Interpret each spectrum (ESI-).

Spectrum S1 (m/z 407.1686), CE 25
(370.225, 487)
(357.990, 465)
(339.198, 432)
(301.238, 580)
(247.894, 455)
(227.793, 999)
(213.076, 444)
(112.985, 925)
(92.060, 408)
Composition C19H26F3O6-; not identified further. This ion alone may not settle the call. Much of the strong signal is not assigned to this ion. RT = 19.8 min

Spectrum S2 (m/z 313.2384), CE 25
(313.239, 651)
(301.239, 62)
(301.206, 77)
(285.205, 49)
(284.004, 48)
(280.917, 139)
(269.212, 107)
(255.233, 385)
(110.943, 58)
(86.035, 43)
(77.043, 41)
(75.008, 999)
Ion C18H33O4-, likely [M-H]- of C18H34O4; structure open. RT = 19.8 min

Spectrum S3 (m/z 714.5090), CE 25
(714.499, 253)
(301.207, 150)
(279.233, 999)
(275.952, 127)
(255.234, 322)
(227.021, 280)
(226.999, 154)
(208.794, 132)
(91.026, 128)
Probably PE 34:2, C39H74NO8P, as [M-H]-. This scan alone may not settle the call. Confidence 0.75. RT = 19.8 min.
Annotated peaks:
  255.234 = C16H31O2-
  279.233 = C18H31O2-
  714.499 = C39H73NO8P- (precursor)

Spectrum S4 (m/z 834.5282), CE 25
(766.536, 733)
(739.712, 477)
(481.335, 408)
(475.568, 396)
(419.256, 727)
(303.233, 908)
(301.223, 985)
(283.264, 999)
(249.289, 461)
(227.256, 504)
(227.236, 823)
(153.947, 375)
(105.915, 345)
Best ion formula, uncertain: C46H77NO10P-. This scan alone may not settle the call. RT = 19.8 min

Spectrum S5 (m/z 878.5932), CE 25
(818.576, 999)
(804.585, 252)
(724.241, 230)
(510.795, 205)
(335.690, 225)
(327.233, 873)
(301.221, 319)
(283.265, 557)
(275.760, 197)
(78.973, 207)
Composition C49H85NO10P-; not identified further. RT = 19.8 min

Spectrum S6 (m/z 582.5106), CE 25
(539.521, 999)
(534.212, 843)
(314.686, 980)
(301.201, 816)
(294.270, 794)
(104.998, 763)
Best ion formula, uncertain: C35H68NO5-. Much of the strong signal is not assigned to this ion. RT = 19.8 min

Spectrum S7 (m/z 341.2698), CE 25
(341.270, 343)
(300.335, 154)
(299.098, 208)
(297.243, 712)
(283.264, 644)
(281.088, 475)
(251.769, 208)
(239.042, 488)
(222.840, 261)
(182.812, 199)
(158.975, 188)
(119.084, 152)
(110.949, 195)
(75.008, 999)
Best ion formula, uncertain: C20H37O4-. This ion alone may not settle the call. The spectrum may be mixed. RT = 19.9 min

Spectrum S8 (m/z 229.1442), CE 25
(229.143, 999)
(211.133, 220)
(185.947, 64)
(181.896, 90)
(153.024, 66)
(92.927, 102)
Best ion formula, uncertain: C12H21O4-. The spectrum may be mixed. RT = 19.9 min

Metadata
Species: Mus musculus
Mass spectrometer: Thermo Q Exactive Plus Orbitrap
Study design: Hepatic lipidomics in mice tests how overexpressed LBP (LBP knock-in) changes liver lipid composition on normal or 16-week high-fat diet. A second set compares wild-type mice after 24 h fasting with and without 3 h N-acetylcysteine treatment.
Material: liver
Treatment: 24 h fasting then N-acetylcysteine
Genotype: wild type
Method: negative mode, reversed phase C18
Time: 3 h NAC
Dataset: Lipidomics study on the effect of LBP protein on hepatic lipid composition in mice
